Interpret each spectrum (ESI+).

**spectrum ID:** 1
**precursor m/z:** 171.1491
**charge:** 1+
> 171.149[100] precursor
> 89.071[59] C3H9N2O+
> 72.045[31] C3H6NO+
> 84.960[10]
> 83.086[10] C6H11+
> 69.070[7] C5H9+
> 55.055[3] C4H7+
> 102.970[2]
ID: [M+H]+ of C9H18N2O; best candidate, uncertain: 3-Cyclohexyl-1,1-dimethylurea, CN(C)C(=O)NC1CCCCC1. Estimated probability 0.62. RT = 23.3 min.
Ranked candidates for C9H18N2O [M+H]+: 3-Cyclohexyl-1,1-dimethylurea, CN(C)C(=O)NC1CCCCC1: 0.62 | something else: 0.38

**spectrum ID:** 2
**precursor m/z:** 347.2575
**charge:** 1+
> 315.231[100] C21H31O2+
> 95.086[41] C7H11+
> 109.101[32] C8H13+
> 163.148[27] C12H19+
> 347.258[25] precursor
> 123.117[24] C9H15+
> 149.132[20] C11H17+
> 231.138[16] C15H19O2+
> 319.211[15]
> 316.235[15]
> 81.070[15] C6H9+
> 97.101[15] C7H13+
> 135.117[12] C10H15+
> 219.210[12] C16H27+
ID: Likely formula C22H34O3 ([M+H]+, ion C22H35O3+). Estimated probability 0.76. RT = 23.1 min.
Ranked candidates for C22H34O3 [M+H]+: Volemolide, COC12CCC3(C)C(CCC3C(C)C=CC(C)C(C)C)C1=CC(=O)O2: 0.39 | Demethylincisterol A5, CC(=CC(C)C1CCC2C3=CC(=O)OC3(O)CCC21C)C(C)C(C)C: 0.04 | CC(C)C(C)C=CC(C)C1CCCC2C3=CC(=O)OC3(O)CCC21C: 0.04 | something else: 0.53

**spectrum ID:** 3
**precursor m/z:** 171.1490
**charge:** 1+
> 171.149[100] precursor
> 89.071[57] C3H9N2O+
> 72.045[25] C3H6NO+
> 84.960[12]
> 83.086[10] C6H11+
> 69.070[4] C5H9+
> 55.055[3] C4H7+
> 120.981[2]
> 102.970[2]
> 125.133[2]
ID: [M+H]+ of C9H18N2O; best candidate, uncertain: 3-Cyclohexyl-1,1-dimethylurea, CN(C)C(=O)NC1CCCCC1. Estimated probability 0.62. RT = 23.1 min.
Ranked candidates for C9H18N2O [M+H]+: 3-Cyclohexyl-1,1-dimethylurea, CN(C)C(=O)NC1CCCCC1: 0.62 | something else: 0.38

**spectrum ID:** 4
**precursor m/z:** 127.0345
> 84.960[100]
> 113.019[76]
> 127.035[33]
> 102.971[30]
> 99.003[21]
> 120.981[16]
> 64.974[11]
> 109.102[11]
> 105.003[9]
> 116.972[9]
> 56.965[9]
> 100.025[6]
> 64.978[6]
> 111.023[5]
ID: Mass differences fit C2H4 to 99.003. No confident formula. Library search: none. RT = 23.1 min

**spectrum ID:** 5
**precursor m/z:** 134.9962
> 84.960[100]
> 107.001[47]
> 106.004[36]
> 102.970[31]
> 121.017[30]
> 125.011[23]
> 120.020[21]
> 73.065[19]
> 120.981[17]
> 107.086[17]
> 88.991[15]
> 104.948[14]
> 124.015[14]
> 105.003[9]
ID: Likely metal adduct ion. Estimated probability 0.83. RT = 23.2 min

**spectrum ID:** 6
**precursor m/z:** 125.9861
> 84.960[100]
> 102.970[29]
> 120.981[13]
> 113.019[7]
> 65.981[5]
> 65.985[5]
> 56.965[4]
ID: Reads as calcium adduct ion (CaC3H4NO2+). Estimated probability 0.65. RT = 23.2 min

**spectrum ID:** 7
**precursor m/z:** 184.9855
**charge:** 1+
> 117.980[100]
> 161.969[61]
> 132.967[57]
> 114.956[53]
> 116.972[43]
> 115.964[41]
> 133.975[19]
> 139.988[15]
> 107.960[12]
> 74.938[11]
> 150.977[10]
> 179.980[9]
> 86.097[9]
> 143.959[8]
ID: Likely inorganic or metal-containing ion. Estimated probability 0.80. RT = 23.3 min

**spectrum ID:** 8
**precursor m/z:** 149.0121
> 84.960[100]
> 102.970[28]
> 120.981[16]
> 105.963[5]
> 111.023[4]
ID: Reads as calcium adduct ion (CaC3H9O4+). Estimated probability 0.72. RT = 23.3 min

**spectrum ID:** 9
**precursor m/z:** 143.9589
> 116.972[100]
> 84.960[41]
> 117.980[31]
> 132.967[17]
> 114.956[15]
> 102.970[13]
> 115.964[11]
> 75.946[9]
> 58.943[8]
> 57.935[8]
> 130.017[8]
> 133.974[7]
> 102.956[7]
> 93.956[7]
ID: Likely inorganic or metal-containing ion. Estimated probability 0.80. RT = 23.1 min

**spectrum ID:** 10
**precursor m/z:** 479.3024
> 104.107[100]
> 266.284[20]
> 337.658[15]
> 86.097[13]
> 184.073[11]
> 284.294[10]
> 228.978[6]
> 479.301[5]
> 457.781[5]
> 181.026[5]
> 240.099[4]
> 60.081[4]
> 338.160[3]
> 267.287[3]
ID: Low-mass fragments fit 104.107 C5H14NO+, 86.097 C5H12N+. Commonly read as 104.107 (choline), though other structures fit. No confident formula. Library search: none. RT = 23.1 min

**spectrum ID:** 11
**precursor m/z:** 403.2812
> 371.255[100] C22H36NaO3+
> 372.259[14]
> 403.281[6] precursor
ID: Tentatively the lipid MG 20:3 (C23H40O4, [M+Na]+). This ion alone may not settle the call. Estimated probability 0.81. RT = 23.3 min

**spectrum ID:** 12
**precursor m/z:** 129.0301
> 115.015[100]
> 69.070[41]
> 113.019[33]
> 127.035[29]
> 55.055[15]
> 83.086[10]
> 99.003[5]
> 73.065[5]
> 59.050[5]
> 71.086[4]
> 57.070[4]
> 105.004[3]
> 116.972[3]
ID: No confident formula. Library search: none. RT = 23.2 min

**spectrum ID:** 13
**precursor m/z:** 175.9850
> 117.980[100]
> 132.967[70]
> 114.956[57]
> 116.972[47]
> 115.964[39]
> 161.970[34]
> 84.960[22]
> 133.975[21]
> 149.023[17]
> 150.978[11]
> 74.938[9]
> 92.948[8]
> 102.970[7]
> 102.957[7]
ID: Likely inorganic or metal-containing ion. Estimated probability 0.80. RT = 23.2 min

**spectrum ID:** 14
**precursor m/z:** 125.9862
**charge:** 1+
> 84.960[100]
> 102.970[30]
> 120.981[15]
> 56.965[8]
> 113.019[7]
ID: Reads as calcium adduct ion (CaC3H4NO2+). Estimated probability 0.65. RT = 23.1 min

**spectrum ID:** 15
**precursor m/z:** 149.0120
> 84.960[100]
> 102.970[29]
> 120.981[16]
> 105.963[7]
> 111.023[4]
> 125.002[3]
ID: Reads as calcium adduct ion (CaC3H9O4+). Estimated probability 0.72. RT = 23.1 min

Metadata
Organism: Pavona decussata
Mass spectrometer: ThermoTM Q-ExactiveTM mass spectrometer
Preparation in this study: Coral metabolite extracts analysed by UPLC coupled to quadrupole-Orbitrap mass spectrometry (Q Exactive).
Study design: Thermal stress bleaching of the coral Pavona decussata was modelled by heating aquarium water from 26 C to 35 C. Metabolite extracts were compared between groups by LC-MS.
Material: coral
Dataset: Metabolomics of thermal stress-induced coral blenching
